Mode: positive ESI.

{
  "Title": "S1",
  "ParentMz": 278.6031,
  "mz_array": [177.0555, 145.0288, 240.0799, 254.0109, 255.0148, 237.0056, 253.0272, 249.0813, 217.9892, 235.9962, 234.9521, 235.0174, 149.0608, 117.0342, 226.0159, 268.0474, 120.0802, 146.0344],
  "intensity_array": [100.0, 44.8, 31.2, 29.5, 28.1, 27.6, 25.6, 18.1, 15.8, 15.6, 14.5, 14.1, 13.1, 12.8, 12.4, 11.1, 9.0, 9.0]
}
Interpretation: No annotation. Eluted at 264 s.

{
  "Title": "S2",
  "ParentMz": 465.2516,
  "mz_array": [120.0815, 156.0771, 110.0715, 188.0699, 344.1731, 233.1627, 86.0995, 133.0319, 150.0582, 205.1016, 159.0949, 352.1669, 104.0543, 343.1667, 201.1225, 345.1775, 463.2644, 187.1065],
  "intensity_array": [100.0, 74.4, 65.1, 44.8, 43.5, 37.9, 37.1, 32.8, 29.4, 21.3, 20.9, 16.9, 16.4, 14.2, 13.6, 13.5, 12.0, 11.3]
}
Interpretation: Tentative composition C26H33N4O4+. A better scan would help confirm this. Eluted at 254 s.
Fragment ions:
110.0715: C5H8N3+
156.0771: C6H10N3O2+
188.0699: C9H8N4O+•
205.1016: C16H13+
343.1667: C19H23N2O4+
344.1731: C19H24N2O4+•
352.1669: C20H22N3O3+
Candidates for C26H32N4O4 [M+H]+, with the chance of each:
CC(C)CC(N)C(=O)NC(Cc1ccccc1)C(=O)NC(Cc1c[nH]c2ccccc12)C(=O)O 13%
CC(C)CC(NC(=O)C(N)Cc1ccccc1)C(=O)NC(Cc1c[nH]c2ccccc12)C(=O)O 11%
CCC(C)C(N)C(=O)NC(Cc1ccccc1)C(=O)NC(Cc1c[nH]c2ccccc12)C(=O)O 8%
CCC(C)C(NC(=O)C(N)Cc1ccccc1)C(=O)NC(Cc1c[nH]c2ccccc12)C(=O)O 4%
other 64%

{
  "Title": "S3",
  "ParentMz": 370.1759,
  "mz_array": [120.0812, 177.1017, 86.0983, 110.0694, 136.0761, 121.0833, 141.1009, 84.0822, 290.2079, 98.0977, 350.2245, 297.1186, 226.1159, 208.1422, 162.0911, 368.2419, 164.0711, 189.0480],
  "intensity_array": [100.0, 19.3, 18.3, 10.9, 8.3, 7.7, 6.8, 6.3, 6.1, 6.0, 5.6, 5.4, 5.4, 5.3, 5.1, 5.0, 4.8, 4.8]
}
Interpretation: By mass alone: 98.0977 C6H12N+. Eluted at 233 s.

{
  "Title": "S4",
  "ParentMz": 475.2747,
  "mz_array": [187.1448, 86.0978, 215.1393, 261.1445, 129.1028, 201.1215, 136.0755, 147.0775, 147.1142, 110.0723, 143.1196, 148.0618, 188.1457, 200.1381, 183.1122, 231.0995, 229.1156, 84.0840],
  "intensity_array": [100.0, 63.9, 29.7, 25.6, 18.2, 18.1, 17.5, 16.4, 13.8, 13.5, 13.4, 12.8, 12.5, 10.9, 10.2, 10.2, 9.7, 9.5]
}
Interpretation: Likely formula C21H38N4O8 ([M+H]+, ion C21H39N4O8+). Eluted at 193 s.
Fragment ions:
110.0723: C5H8N3+
129.1028: C6H13N2O+
136.0755: C8H10NO+
147.0775: C5H11N2O3+
147.1142: C6H15N2O2+
148.0618: C5H10NO4+
187.1448: C9H19N2O2+
215.1393: C10H19N2O3+
229.1156: C5H17N4O6+
231.0995: C9H15N2O5+
261.1445: C11H21N2O5+

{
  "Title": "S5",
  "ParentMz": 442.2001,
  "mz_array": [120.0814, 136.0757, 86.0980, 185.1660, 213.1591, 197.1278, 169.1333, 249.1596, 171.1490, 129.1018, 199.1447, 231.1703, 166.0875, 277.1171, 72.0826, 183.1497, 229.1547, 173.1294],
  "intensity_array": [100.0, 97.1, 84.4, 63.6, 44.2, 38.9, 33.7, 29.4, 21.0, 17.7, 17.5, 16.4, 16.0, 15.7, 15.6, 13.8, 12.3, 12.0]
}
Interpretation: By mass alone: 166.0875 C9H12NO2+. Eluted at 235 s.

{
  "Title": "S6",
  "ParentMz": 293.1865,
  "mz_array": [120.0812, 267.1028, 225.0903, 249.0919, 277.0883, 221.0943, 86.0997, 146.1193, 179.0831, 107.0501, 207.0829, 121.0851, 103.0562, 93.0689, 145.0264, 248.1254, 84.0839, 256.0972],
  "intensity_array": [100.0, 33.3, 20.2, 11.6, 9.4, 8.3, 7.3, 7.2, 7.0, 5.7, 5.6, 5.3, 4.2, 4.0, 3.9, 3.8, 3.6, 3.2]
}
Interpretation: Tentative composition C16H25N2O3+. This spectrum alone may not be enough to confirm it. Eluted at 243 s.
Fragment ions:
107.0501: C7H7O+
179.0831: C9H11N2O2+
Candidates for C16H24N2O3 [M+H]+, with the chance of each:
COC(=O)C(Cc1ccccc1)NC(=O)C(N)CC(C)C 5%
2-(7-aminoheptanoylamino)-3-phenylpropanoic acid, NCCCCCCC(=O)NC(Cc1ccccc1)C(=O)O 3%
COC(=O)C(CC(C)C)NC(=O)C(N)Cc1ccccc1 3%
other 89%

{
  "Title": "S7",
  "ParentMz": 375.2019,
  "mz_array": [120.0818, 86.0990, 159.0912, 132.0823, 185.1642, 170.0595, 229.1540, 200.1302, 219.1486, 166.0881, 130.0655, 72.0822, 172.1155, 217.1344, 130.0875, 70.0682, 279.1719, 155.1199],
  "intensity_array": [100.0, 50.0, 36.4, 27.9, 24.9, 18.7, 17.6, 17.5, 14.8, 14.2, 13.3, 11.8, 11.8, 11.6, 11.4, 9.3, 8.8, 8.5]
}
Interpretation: By mass alone: 130.0875 C6H12NO2+, 130.0655 C9H8N+. Eluted at 234 s.

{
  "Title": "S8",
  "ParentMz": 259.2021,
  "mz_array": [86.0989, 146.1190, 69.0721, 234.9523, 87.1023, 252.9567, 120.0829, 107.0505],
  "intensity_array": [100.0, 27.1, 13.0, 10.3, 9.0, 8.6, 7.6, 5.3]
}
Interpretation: Ion formula C13H27N2O3+; adduct and structure open. A better scan would help confirm this. Much of the strong signal is not assigned to this ion. Eluted at 230 s.

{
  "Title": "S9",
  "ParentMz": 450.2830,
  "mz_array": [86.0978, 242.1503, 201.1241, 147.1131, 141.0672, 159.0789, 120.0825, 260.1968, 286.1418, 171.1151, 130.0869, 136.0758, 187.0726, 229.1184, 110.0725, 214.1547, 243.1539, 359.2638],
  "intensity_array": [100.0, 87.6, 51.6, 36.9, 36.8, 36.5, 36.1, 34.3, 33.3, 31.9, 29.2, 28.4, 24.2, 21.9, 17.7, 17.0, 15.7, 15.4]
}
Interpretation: By mass alone: 147.1131 C6H15N2O2+, 130.0869 C6H12NO2+. Eluted at 226 s.

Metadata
Organism: Mus musculus
Acquired on: maXis
Preparation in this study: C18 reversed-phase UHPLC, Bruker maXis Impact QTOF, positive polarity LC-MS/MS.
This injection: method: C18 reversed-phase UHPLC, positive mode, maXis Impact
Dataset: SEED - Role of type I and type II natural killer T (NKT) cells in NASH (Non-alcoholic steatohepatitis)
